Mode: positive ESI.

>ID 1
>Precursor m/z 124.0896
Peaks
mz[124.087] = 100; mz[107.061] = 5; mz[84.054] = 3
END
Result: Likely formula C6H9N3 ([M+H]+, ion C6H10N3+). (p = 0.75). RT = 435 s.
Fragment ions: 107.061 C6H7N2+ (NH3 lost); 124.087 precursor

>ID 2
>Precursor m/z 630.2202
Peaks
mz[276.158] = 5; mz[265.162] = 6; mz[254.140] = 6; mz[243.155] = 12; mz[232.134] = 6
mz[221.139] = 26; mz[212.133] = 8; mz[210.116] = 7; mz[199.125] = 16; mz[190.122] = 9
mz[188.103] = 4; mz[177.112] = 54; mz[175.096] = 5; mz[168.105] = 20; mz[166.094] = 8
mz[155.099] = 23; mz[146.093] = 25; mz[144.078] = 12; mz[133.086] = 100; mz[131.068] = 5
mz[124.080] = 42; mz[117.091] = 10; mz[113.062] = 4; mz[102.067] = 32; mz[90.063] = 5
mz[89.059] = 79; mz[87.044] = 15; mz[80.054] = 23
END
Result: By mass alone: 89.059 C4H9O2+, 87.044 C4H7O2+. Possible markers: 89.059 (polyethylene glycol unit). No confident formula. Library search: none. RT = 269 s

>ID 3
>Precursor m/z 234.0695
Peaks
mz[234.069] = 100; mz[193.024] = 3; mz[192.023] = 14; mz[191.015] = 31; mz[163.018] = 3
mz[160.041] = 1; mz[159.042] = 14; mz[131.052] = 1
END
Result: Losses from the precursor: C3H6 to 192.023. Formula candidates: C11H12N3OS+ 0.91. If right, neutral C11H11N3OS, [M+H]+. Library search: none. RT = 235 s

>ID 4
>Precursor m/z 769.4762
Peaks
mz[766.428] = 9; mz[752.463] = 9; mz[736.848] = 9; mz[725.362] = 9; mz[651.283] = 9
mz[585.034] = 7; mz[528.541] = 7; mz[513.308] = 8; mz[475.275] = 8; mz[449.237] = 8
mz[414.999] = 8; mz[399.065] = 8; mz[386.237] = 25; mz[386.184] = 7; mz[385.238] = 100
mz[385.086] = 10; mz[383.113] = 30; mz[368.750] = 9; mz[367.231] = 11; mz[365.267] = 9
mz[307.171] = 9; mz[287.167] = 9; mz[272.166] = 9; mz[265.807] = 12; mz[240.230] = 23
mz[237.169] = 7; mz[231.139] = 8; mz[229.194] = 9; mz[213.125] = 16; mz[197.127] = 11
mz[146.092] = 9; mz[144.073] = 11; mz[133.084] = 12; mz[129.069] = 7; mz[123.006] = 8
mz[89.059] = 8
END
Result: By mass alone: 146.092 C5H12N3O2+, 89.059 C4H9O2+. No confident formula. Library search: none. RT = 285 s

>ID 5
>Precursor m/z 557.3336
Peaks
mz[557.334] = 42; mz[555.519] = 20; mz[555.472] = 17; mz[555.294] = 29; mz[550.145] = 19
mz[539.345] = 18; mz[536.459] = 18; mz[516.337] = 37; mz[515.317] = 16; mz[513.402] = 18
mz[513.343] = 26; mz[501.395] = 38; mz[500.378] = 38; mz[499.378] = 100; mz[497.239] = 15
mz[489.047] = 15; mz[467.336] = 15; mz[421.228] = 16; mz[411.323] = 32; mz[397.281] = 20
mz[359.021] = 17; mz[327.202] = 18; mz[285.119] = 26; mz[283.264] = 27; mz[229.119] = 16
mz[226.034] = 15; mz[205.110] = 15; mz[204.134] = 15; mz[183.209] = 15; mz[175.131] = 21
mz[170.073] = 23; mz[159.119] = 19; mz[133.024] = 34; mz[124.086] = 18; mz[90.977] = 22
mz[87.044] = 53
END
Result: Losses from the precursor: CO2 to 513.343. By mass alone: 124.086 C6H10N3+, 87.044 C4H7O2+. No confident formula. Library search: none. RT = 596 s

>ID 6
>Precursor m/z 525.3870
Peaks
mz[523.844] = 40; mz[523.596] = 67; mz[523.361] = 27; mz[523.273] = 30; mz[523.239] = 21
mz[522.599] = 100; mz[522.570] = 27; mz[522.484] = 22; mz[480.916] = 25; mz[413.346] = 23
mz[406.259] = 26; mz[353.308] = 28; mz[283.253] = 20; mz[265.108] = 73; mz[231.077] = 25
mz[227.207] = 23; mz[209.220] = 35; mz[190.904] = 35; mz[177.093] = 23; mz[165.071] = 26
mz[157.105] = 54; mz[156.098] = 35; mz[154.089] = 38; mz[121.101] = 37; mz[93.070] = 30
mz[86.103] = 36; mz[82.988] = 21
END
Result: By mass alone: 121.101 C9H13+, 93.070 C7H9+. No confident formula. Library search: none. RT = 513 s

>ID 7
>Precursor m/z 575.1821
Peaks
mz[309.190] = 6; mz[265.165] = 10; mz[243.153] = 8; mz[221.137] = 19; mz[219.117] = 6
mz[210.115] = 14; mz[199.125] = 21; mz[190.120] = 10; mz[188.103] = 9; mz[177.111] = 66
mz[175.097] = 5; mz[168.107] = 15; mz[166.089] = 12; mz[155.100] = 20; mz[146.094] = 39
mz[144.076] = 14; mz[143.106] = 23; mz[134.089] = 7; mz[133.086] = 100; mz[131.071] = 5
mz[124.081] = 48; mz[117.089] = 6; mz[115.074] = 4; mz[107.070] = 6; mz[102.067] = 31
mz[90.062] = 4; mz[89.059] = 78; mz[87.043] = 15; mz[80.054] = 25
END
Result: By mass alone: 144.076 C5H10N3O2+, 107.070 C4H11O3+, 89.059 C4H9O2+. Possible markers: 89.059 (polyethylene glycol unit). No confident formula. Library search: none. RT = 266 s

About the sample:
Source: Homo sapiens
Mass spectrometer: maXis impact HD
Preparation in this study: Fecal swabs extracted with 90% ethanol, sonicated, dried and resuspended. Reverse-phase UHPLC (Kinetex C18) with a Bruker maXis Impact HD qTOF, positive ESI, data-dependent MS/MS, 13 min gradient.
Extract: 90% ethanol-water
Method: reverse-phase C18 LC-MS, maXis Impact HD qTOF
Material: stool (fecal swab)
Study: American Gut Phase 1 - Metabolomics
Keywords: human, stool, fecal, metabolome
MassIVE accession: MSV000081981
